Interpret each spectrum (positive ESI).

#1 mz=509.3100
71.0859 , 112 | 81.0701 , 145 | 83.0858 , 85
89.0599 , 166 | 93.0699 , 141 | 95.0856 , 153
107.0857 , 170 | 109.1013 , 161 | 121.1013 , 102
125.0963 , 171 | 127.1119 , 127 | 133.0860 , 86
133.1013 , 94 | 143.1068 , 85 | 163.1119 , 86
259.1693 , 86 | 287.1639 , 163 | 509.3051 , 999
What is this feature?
Best ion formula, uncertain: C26H46NaO8+. Another ion of the same compound would help confirm this. Confidence 0.72. Retention 4.2 min.
Peak formulas, by exact mass: 71.0859: C5H11+ | 81.0701: C6H9+ | 83.0858: C6H11+ | 89.0599: C4H9O2+ | 93.0699: C7H9+ | 95.0856: C7H11+ | 107.0857: C8H11+ | 109.1013: C8H13+ | 127.1119: C8H15O+ | 133.0860: C6H13O3+ | 133.1013: C10H13+ | 143.1068: C8H15O2+ | 163.1119: C11H15O+ | 259.1693: C17H23O2+ | 287.1639: C16H24NaO3+ | 509.3051: C26H46NaO8+ precursor

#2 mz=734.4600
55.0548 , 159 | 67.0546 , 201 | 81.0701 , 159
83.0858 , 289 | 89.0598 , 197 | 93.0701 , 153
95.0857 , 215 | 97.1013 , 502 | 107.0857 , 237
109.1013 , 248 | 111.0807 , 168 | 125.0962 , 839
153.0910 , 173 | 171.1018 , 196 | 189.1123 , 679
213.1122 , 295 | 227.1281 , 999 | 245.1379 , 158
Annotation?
Low-mass fragments fit 109.1013 C8H13+, 107.0857 C8H11+, 97.1013 C7H13+, 95.0857 C7H11+, 93.0701 C7H9+, 89.0598 C4H9O2+, 83.0858 C6H11+, 81.0701 C6H9+, 67.0546 C5H7+, 55.0548 C4H7+. Tentative formulas, best first: C37H69NO11P+, score 0.15. Retention 4.2 min.

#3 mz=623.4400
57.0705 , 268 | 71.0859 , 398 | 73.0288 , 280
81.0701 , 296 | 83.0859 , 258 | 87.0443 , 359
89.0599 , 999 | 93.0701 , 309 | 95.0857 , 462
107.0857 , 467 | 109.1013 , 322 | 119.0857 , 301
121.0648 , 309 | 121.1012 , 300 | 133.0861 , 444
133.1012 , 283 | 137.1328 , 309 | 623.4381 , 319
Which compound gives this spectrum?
Low-mass fragments fit 137.1328 C10H17+, 133.1012 C10H13+, 119.0857 C9H11+, 109.1013 C8H13+, 107.0857 C8H11+, 95.0857 C7H11+, 93.0701 C7H9+, 89.0599 C4H9O2+, 87.0443 C4H7O2+, 83.0859 C6H11+, 81.0701 C6H9+, 73.0288 C3H5O2+, 71.0859 C5H11+, 57.0705 C4H9+. Retention 4.2 min.

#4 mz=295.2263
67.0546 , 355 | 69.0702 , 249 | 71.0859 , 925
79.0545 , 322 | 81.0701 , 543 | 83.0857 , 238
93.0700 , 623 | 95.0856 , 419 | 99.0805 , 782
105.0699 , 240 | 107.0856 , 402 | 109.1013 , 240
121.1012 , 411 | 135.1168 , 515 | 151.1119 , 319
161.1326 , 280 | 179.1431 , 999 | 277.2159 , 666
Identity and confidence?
A weak lead: FA 18:3;O, C18H30O3, [M+H]+. Confidence 0.54. Retention 4.3 min.
Peak formulas, by exact mass: 67.0546: C5H7+ | 69.0702: C5H9+ | 71.0859: C5H11+ | 79.0545: C6H7+ | 81.0701: C6H9+ | 83.0857: C6H11+ | 93.0700: C7H9+ | 95.0856: C7H11+ | 99.0805: C6H11O+ | 105.0699: C8H9+ | 107.0856: C8H11+ | 109.1013: C8H13+ | 135.1168: C10H15+ | 151.1119: C10H15O+ | 161.1326: C12H17+ | 179.1431: C12H19O+ | 277.2159: C18H29O2+ (H2O lost)

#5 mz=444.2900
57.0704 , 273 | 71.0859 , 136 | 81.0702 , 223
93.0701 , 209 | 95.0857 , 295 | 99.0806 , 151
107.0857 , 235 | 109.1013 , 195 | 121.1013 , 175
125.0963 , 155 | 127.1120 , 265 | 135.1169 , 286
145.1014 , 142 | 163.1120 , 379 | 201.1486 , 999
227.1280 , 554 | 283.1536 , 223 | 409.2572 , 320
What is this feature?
Low-mass fragments fit 145.1014 C11H13+, 135.1169 C10H15+, 109.1013 C8H13+, 107.0857 C8H11+, 95.0857 C7H11+, 93.0701 C7H9+, 81.0702 C6H9+, 71.0859 C5H11+, 57.0704 C4H9+. Retention 4.2 min.

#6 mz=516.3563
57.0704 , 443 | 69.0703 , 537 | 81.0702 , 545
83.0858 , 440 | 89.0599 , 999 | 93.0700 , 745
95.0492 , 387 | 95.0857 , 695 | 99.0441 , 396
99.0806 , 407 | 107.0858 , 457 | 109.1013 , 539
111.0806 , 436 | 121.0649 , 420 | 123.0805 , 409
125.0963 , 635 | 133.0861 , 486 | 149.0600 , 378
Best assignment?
Best ion formula, uncertain: C27H50NO8+. Another ion of the same compound would help confirm this. Confidence 0.63. Retention 4.1 min.
Peak formulas, by exact mass: 57.0704: C4H9+ | 69.0703: C5H9+ | 81.0702: C6H9+ | 83.0858: C6H11+ | 93.0700: C7H9+ | 95.0492: C6H7O+ | 95.0857: C7H11+ | 99.0441: C5H7O2+ | 99.0806: C6H11O+ | 107.0858: C8H11+ | 109.1013: C8H13+ | 111.0806: C7H11O+ | 121.0649: C8H9O+ | 149.0600: C9H9O2+

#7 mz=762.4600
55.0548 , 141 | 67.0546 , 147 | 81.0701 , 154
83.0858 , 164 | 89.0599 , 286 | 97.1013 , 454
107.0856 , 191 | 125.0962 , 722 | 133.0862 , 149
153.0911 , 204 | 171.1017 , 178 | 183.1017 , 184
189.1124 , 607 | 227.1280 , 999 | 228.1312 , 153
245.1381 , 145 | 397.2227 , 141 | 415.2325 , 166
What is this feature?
Low-mass fragments fit 107.0856 C8H11+, 97.1013 C7H13+, 89.0599 C4H9O2+, 83.0858 C6H11+, 81.0701 C6H9+, 67.0546 C5H7+, 55.0548 C4H7+. Retention 4.2 min.

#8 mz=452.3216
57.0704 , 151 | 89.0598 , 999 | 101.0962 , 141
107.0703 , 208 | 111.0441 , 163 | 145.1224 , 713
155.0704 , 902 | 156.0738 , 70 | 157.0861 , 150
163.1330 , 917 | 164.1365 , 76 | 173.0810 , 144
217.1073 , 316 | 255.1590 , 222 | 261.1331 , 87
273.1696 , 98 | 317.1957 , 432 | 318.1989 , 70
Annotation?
Likely Bis[2-(2-butoxyethoxy)ethyl] hexandioate, CCCCOCCOCCOC(=O)CCCCC(=O)OCCOCCOCCCC (C22H42O8, [M+NH4]+). Confidence 0.71. Retention 4.2 min.
Chance of each structure for C22H42O8 [M+NH4]+: Bis[2-(2-butoxyethoxy)ethyl] hexandioate, CCCCOCCOCCOC(=O)CCCCC(=O)OCCOCCOCCCC, p=71% | bis[2-(2-butoxyethoxy)ethyl] 2-propylpropanedioate, CCCCOCCOCCOC(=O)C(CCC)C(=O)OCCOCCOCCCC, p=3% | not listed, p=26%
Peak formulas, by exact mass: 57.0704: C4H9+ (*CCCC) | 89.0598: C4H9O2+ | 101.0962: C6H13O+ (*CCOCCCC) | 107.0703: C4H11O3+ | 111.0441: C6H7O2+ | 145.1224: C8H17O2+ (*CCOCCOCCCC) | 155.0704: C8H11O3+ | 157.0861: C8H13O3+ | 163.1330: C8H19O3+ (*OCCOCCOCCCC) | 173.0810: C8H13O4+ | 217.1073: C10H17O5+

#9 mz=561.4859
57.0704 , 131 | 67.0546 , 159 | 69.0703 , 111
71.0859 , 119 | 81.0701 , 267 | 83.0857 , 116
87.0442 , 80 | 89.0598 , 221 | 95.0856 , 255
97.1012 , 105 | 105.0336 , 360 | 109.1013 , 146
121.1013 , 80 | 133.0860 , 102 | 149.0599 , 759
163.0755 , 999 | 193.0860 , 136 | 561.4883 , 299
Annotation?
Best ion formula, uncertain: C36H65O4+. Confidence 0.56. Retention 4.4 min.
Peak formulas, by exact mass: 57.0704: C4H9+ | 67.0546: C5H7+ | 69.0703: C5H9+ | 71.0859: C5H11+ | 81.0701: C6H9+ | 83.0857: C6H11+ | 87.0442: C4H7O2+ | 95.0856: C7H11+ | 97.1012: C7H13+ | 105.0336: C7H5O+ | 109.1013: C8H13+ | 149.0599: C9H9O2+ | 163.0755: C10H11O2+ | 193.0860: C11H13O3+ | 561.4883: C36H65O4+ precursor

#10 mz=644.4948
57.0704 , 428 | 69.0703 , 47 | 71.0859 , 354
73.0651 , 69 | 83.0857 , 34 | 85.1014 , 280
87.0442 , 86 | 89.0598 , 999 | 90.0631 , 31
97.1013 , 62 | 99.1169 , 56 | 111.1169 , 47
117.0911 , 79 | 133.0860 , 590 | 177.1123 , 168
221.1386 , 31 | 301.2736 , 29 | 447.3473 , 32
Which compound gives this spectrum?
[M+NH4]+ of C32H66O11; a weak lead is CCCCCCCCCCCCOCCOCCOCCOCCOCCOCCOCCOCCOCCOCCO or something close to it. Likely class: Organooxygen compounds. Confidence 0.54. Retention 4.4 min.
Chance of each structure for C32H66O11 [M+NH4]+: CCCCCCCCCCCCOCCOCCOCCOCCOCCOCCOCCOCCOCCOCCO, p=54% | not listed, p=46%
Peak formulas, by exact mass: 57.0704: C4H9+ | 69.0703: C5H9+ | 71.0859: C5H11+ | 73.0651: C4H9O+ | 85.1014: C6H13+ | 87.0442: C4H7O2+ | 89.0598: C4H9O2+ | 97.1013: C7H13+ | 99.1169: C7H15+ | 111.1169: C8H15+ | 117.0911: C6H13O2+ | 133.0860: C6H13O3+ | 177.1123: C8H17O4+

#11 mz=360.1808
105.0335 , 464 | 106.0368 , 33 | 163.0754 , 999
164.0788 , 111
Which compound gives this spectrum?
[M+NH4]+ of C20H22O5; best candidate, uncertain: Di(propylene glycol) dibenzoate, CC(COCC(C)OC(=O)c1ccccc1)OC(=O)c1ccccc1. Confidence 0.63. Retention 4.2 min.
Chance of each structure for C20H22O5 [M+NH4]+: Di(propylene glycol) dibenzoate, CC(COCC(C)OC(=O)c1ccccc1)OC(=O)c1ccccc1, p=63% | 2-(2-benzoyloxypropoxy)propyl benzoate, CC(COC(=O)c1ccccc1)OCC(C)OC(=O)c1ccccc1, p=14% | 2-(1-benzoyloxypropan-2-yloxy)propyl benzoate, CC(COC(=O)c1ccccc1)OC(C)COC(=O)c1ccccc1, p=6% | 3-(3-benzoyloxypropoxy)propyl benzoate, O=C(OCCCOCCCOC(=O)c1ccccc1)c1ccccc1, p=4% | not listed, p=13%
Peak formulas, by exact mass: 105.0335: C7H5O+ | 163.0754: C10H11O2+

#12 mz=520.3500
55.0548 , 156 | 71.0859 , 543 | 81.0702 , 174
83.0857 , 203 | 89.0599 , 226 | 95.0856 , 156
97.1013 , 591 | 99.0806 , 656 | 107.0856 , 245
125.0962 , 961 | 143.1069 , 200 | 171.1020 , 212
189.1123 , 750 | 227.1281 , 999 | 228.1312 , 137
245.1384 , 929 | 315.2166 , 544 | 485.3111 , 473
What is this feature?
C26H50NO9+; most likely C26H46O9 as [M+NH4]+. No structure assigned. Confidence 0.78. Retention 4.2 min.
Peak formulas, by exact mass: 55.0548: C4H7+ | 71.0859: C5H11+ | 81.0702: C6H9+ | 83.0857: C6H11+ | 89.0599: C4H9O2+ | 95.0856: C7H11+ | 97.1013: C7H13+ | 99.0806: C6H11O+ | 107.0856: C8H11+ | 143.1069: C8H15O2+ | 171.1020: C9H15O3+ | 189.1123: C9H17O4+ | 227.1281: C12H19O4+ | 245.1384: C12H21O5+ | 315.2166: C17H31O5+ | 485.3111: C26H45O8+ (H2O + NH3 lost)

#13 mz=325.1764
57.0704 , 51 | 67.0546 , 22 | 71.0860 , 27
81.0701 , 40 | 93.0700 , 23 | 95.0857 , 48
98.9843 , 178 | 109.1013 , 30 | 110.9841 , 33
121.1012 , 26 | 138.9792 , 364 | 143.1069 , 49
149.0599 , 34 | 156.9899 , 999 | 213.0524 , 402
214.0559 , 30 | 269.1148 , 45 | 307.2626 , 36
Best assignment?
C14H30O6P+; most likely C14H29O6P as [M+H]+. No structure assigned. Confidence 0.89. Retention 4.1 min.
Peak formulas, by exact mass: 57.0704: C4H9+ | 81.0701: C6H9+ | 95.0857: C7H11+ | 98.9843: H4O4P+ | 138.9792: C2H4O5P+ | 143.1069: C8H15O2+ | 156.9899: C2H6O6P+ | 213.0524: C6H14O6P+ | 269.1148: C10H22O6P+ (C4H8 lost)

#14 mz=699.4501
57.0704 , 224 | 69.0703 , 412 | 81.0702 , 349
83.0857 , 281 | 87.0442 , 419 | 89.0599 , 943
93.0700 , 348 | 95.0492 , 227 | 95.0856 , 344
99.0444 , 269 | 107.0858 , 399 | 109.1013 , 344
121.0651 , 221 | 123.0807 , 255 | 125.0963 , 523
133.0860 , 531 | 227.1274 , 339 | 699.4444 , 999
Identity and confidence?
Low-mass fragments fit 109.1013 C8H13+, 107.0858 C8H11+, 95.0856 C7H11+, 93.0700 C7H9+, 89.0599 C4H9O2+, 87.0442 C4H7O2+, 83.0857 C6H11+, 81.0702 C6H9+, 69.0703 C5H9+, 57.0704 C4H9+. Retention 4.1 min.

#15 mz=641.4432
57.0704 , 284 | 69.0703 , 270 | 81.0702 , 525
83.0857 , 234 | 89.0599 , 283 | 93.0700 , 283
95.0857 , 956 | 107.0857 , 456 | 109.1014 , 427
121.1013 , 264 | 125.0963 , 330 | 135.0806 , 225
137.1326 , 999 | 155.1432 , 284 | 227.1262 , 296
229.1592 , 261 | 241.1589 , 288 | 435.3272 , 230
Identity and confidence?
Low-mass fragments fit 137.1326 C10H17+, 109.1014 C8H13+, 107.0857 C8H11+, 95.0857 C7H11+, 93.0700 C7H9+, 89.0599 C4H9O2+, 83.0857 C6H11+, 81.0702 C6H9+, 69.0703 C5H9+, 57.0704 C4H9+. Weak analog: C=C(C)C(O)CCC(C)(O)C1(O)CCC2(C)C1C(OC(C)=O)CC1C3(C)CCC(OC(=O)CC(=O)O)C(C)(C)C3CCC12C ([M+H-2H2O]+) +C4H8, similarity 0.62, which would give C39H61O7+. Retention 4.2 min.

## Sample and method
Organism or sample type: Homo sapiens
MS platform: Q Exactive
Sample metadata: material: arm skin swab; method: C18 reverse phase, positive ESI, Q Exactive; extract: ethanol-water (9:1); time: day 7
Keywords: SEED, untargeted metabolomics, fecal
